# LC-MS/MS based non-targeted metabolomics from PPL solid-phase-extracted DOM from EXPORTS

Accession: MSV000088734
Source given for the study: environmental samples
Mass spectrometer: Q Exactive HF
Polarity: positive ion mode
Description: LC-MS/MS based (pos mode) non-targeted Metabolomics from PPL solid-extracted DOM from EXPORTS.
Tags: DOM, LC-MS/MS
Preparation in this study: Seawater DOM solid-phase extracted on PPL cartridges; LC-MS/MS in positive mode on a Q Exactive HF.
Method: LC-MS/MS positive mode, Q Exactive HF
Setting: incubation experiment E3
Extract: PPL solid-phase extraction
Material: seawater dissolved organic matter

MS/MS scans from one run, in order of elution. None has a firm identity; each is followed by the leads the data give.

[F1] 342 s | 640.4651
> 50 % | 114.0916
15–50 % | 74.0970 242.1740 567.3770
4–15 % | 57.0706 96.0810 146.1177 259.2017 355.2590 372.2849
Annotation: Fragments with one fitting formula: 146.1177 C7H16NO2+, 114.0916 C6H12NO+, 96.0810 C6H10N+, 74.0970 C4H12N+.

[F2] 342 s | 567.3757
> 50 % | 114.0917 [C6H12NO+]
15–50 % | 74.0970 [C4H12N+] 242.1751 [C13H24NO3+]
4–15 % | 96.0806 [C6H10N+] 146.1169 228.1591 259.2015 354.2733 355.2570 [C14H35N4O6+] 372.2852
Annotation: Ion formula probably C29H51N4O7+.

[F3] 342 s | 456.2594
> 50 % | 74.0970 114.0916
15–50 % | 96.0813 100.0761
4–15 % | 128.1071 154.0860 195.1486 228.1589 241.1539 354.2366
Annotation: Fragments with one fitting formula: 128.1071 C7H14NO+, 114.0916 C6H12NO+, 100.0761 C5H10NO+, 96.0813 C6H10N+, 74.0970 C4H12N+.

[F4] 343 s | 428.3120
> 50 % | 74.0970 [C4H12N+] 114.0916 [C6H12NO+]
15–50 % | 146.1176 [C7H16NO2+] 355.2224
4–15 % | 57.0708 [C4H9+] 96.0813 [C6H10N+] 114.0553 [C5H8NO2+] 129.0914 [C7H13O2+] 210.1124 [C11H16NO3+] 228.1231 [C11H18NO4+]
Annotation: Ion formula probably C22H42N3O5+.

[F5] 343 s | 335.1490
> 50 % | 114.0916
15–50 % | 145.1013 [C11H13+ (C7H10O6 lost)] 157.1012 [C12H13+ (C6H10O6 lost)] 201.1272 [C14H17O+ (C4H6O5 lost)] 216.9572 229.1224 [C15H17O2+ (C3H6O4 lost)] 243.1379 [C16H19O2+ (C2H4O4 lost)] 271.1324 289.1435 [C17H21O4+ (CH2O2 lost)] 335.1477 [precursor]
Annotation: The ion is C18H23O6+.

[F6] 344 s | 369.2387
> 50 % | 114.0917 [C6H12NO+] 242.1751 [C13H24NO3+ (C6H9NO2 lost)]
15–50 % | 69.0705 [C5H9+] 146.1176 [C7H16NO2+]
4–15 % | 96.0813 [C6H10N+] 129.0912 [C7H13O2+]
≤ 4 % | 97.0652 228.1598 241.1909
Annotation: Ion formula probably C19H33N2O5+.

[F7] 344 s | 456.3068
> 50 % | 114.0916 [C6H12NO+]
4–15 % | 74.0971 [C4H12N+] 96.0813 [C6H10N+] 100.0762 [C5H10NO+] 195.1496 [C11H19N2O+] 228.1595 [C12H22NO3+] 241.1551 [C12H21N2O3+] 354.2407 [C18H32N3O4+ (C5H10O2 lost)] 355.2219
≤ 4 % | 245.1855
Annotation: Ion formula probably C23H42N3O6+. This ion alone may not settle the call.

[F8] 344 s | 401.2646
> 50 % | 114.0916 [C6H12NO+] 242.1750 [C13H24NO3+ (C7H13NO3 lost)]
15–50 % | 146.1176 [C7H16NO2+]
4–15 % | 69.0705 [C5H9+] 96.0812 [C6H10N+] 111.0444 [C6H7O2+] 129.0912 [C7H13O2+] 241.1912 [C13H25N2O2+ (C7H12O4 lost)] 259.2015 369.2386 [C19H33N2O5+ (CH4O lost)]
Annotation: Tentatively COC(=O)CCCCCNC(=O)CCCCC(=O)NCCCCCC(=O)OC or a related isomer (C20H36N2O6, [M+H]+). Likely class: Fatty Acyls.

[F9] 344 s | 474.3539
> 50 % | 114.0916 [C6H12NO+] 242.1750 [C13H24NO3+]
15–50 % | 146.1177 [C7H16NO2+]
4–15 % | 69.0705 [C5H9+] 74.0971 [C4H12N+] 129.0912 [C7H13O2+] 241.1910 [C13H25N2O2+] 259.2014 369.2385 401.2644
Annotation: Likely formula C24H44N2O6 ([M+NH4]+, ion C24H48N3O6+).

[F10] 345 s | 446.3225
> 50 % | 114.0916 [C6H12NO+] 242.1752 [C13H24NO3+]
15–50 % | 74.0971 [C4H12N+]
4–15 % | 69.0706 [C5H9+] 111.0444 [C6H7O2+] 129.0910 [C7H13O2+] 146.1177 [C7H16NO2+] 259.2013 369.2397 [C19H33N2O5+ (C3H11NO lost)] 401.2665 [C20H37N2O6+ (C2H7N lost)]
Annotation: Likely formula C22H40N2O6 ([M+NH4]+, ion C22H44N3O6+). Likely class: Fatty Acyls.

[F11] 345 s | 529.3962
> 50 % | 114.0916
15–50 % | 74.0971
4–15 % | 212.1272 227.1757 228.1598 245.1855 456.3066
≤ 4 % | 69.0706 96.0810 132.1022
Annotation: Fragments with one fitting formula: 114.0916 C6H12NO+, 74.0971 C4H12N+. Ranked ion formulas (unconfirmed): C27H53N4O6+, score 0.14.

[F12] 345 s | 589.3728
> 50 % | 114.0917 [C6H12NO+]
15–50 % | 228.1596 [C12H22NO3+] 341.2433
4–15 % | 74.0971 [C4H12N+] 96.0814 [C6H10N+] 209.1651 [C12H21N2O+] 216.9672 227.1759 [C12H23N2O2+] 245.1872 [C12H25N2O3+] 454.3281 [C24H44N3O5+ (C5H10ClNO lost)]
Annotation: Ion formula probably C29H54ClN4O6+.
Candidates for C29H53ClN4O6 [M+H]+, with the chance of each: O=C(O)CCCCCNC(=O)CCCCCNC(=O)CCCCCNC(=O)CCCCCNC(=O)CCCCCl (in silico) 0.15; not listed 0.85

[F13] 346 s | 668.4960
> 50 % | 114.0916 [C6H12NO+]
15–50 % | 228.1595 [C12H22NO3+] 341.2434 [C16H31N5O3+•]
4–15 % | 96.0812 [C6H10N+] 209.1648 [C12H21N2O+] 227.1756 [C12H23N2O2+] 358.2690 454.3275 567.4118 [C30H55N4O6+ (C5H11NO lost)] 668.4965 [precursor]
Annotation: Likely formula C35H65N5O7 ([M+H]+, ion C35H66N5O7+).
Candidates for C35H65N5O7 [M+H]+, with the chance of each: CCCCC(=O)NCCCCCC(=O)NCCCCCC(=O)NCCCCCC(=O)NCCCCCC(=O)NCCCCCC(=O)O (in silico) 0.07; CC(C)CC(=O)NCCCCCC(=O)NCCCCCC(=O)NCCCCCC(=O)NCCCCCC(=O)NCCCCCC(=O)O (in silico) 0.03; not listed 0.90

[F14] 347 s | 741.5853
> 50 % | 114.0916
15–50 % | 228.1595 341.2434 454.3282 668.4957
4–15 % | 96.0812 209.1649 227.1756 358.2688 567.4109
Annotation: Fragments with one fitting formula: 114.0916 C6H12NO+, 96.0812 C6H10N+.

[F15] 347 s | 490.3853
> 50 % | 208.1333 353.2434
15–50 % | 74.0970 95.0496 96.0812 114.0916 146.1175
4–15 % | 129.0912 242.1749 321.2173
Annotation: Fragments with one fitting formula: 129.0912 C7H13O2+, 114.0916 C6H12NO+, 96.0812 C6H10N+, 95.0496 C6H7O+, 74.0970 C4H12N+.

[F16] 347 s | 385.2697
> 50 % | 95.0496 [C6H7O+] 96.0812 [C6H10N+] 114.0916 [C6H12NO+] 208.1332 [C12H18NO2+ (C8H19NO3 lost)]
15–50 % | 67.0549 [C5H7+] 69.0705 [C5H9+] 129.0912 [C7H13O2+] 146.1176 [C7H16NO2+] 353.2434
4–15 % | 242.1750 [C13H24NO3+ (C7H13NO2 lost)]
Annotation: Likely formula C20H36N2O5 ([M+H]+, ion C20H37N2O5+). Likely class: Fatty Acyls.

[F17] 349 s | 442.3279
> 50 % | 114.0916 [C6H12NO+]
15–50 % | 100.0761 [C5H10NO+] 115.0756 [C6H11O2+] 228.1593 [C12H22NO3+]
4–15 % | 132.1020 [C6H14NO2+] 227.1754 [C12H23N2O2+] 245.1859 [C12H25N2O3+ (C11H19NO2 lost)] 341.2433 358.2698 442.3273 [precursor]
Annotation: Ion formula probably C23H44N3O5+.

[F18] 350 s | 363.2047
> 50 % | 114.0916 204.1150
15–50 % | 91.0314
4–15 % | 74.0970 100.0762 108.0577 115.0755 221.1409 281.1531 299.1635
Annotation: Fragments with one fitting formula: 115.0755 C6H11O2+, 114.0916 C6H12NO+, 100.0762 C5H10NO+, 74.0970 C4H12N+.

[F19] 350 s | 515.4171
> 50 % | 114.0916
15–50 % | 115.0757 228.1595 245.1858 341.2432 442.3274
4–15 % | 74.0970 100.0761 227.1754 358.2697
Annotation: Fragments with one fitting formula: 115.0757 C6H11O2+, 114.0916 C6H12NO+, 100.0761 C5H10NO+, 74.0970 C4H12N+.

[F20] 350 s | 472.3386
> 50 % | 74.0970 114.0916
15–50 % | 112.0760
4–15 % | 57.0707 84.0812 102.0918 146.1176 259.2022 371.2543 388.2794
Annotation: Fragments with one fitting formula: 146.1176 C7H16NO2+, 114.0916 C6H12NO+, 112.0760 C6H10NO+, 102.0918 C5H12NO+, 84.0812 C5H10N+, 74.0970 C4H12N+.

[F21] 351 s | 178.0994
> 50 % | 55.0549 [C4H7+ (C4H10ClNO lost)] 83.0861 [C6H11+ (C2H6ClNO lost)] 97.1016 [C7H13+ (CH4ClNO lost)] 178.0993 [precursor]
15–50 % | 57.0706 [C4H9+ (C4H8ClNO lost)] 86.0606 [C4H8NO+ (C4H9Cl lost)] 125.0963
4–15 % | 100.0761 [C5H10NO+ (C3H7Cl lost)] 100.1125 [C6H14N+ (C2H3ClO lost)] 107.0859
Annotation: Likely formula C8H16ClNO ([M+H]+, ion C8H17ClNO+).
Candidates for C8H16ClNO [M+H]+, with the chance of each: 8-chlorooctanamide, NC(=O)CCCCCCCCl 0.34; 3-chlorooctanamide, CCCCCC(Cl)CC(N)=O 0.06; not listed 0.60

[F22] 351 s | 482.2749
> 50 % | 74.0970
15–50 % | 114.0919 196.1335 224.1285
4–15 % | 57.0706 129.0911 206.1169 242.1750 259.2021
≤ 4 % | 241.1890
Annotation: Fragments with one fitting formula: 114.0919 C6H12NO+, 74.0970 C4H12N+, 57.0706 C4H9+.

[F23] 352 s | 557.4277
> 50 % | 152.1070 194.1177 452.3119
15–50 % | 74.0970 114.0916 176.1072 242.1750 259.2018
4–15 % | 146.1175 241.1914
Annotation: Fragments with one fitting formula: 152.1070 C9H14NO+, 114.0916 C6H12NO+, 74.0970 C4H12N+.

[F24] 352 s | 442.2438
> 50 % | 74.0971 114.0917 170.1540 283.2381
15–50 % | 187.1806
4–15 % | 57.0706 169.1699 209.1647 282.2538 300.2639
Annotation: Fragments with one fitting formula: 170.1540 C10H20NO+, 114.0917 C6H12NO+, 74.0971 C4H12N+.

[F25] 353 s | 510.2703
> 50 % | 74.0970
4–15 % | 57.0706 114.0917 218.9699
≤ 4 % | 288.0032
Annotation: Fragments with one fitting formula: 114.0917 C6H12NO+, 74.0970 C4H12N+, 57.0706 C4H9+.

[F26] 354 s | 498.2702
> 50 % | 74.0971 [C4H12N+]
4–15 % | 57.0706 [C4H9+] 114.0916 [C6H12NO+] 152.1069 [C9H14NO+] 194.1176 [C11H16NO2+] 339.2262
≤ 4 % | 75.1003 146.1181 176.1075
Annotation: Ion formula probably C25H40NO9+. This ion alone may not settle the call.

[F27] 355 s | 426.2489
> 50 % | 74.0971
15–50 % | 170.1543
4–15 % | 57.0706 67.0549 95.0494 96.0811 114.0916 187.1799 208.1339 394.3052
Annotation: Ranked ion formulas (unconfirmed): C22H36NO7+, score 0.79. If C22H36NO7+: main product ions: 208.1339 C12H18NO2+, 170.1543 C10H20NO+, 95.0494 C6H7O+, 67.0549 C5H7+, 57.0706 C4H9+.

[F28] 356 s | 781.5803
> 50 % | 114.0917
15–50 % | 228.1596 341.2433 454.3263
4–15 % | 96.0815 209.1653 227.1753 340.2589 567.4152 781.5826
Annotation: Fragments with one fitting formula: 114.0917 C6H12NO+, 96.0815 C6H10N+.

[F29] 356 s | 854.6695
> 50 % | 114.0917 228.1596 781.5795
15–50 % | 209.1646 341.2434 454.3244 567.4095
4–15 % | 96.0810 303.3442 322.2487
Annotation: Fragments with one fitting formula: 114.0917 C6H12NO+, 96.0810 C6H10N+.

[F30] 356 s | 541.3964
> 50 % | 114.0917 [C6H12NO+]
15–50 % | 74.0971 [C4H12N+] 242.1748 259.2018 [C13H27N2O3+] 468.3068
4–15 % | 96.0813 [C6H10N+] 129.0915 [C7H13O2+] 146.1180 [C7H16NO2+] 217.7466 241.1916 [C13H25N2O2+]
Annotation: Ion formula probably C28H53N4O6+.
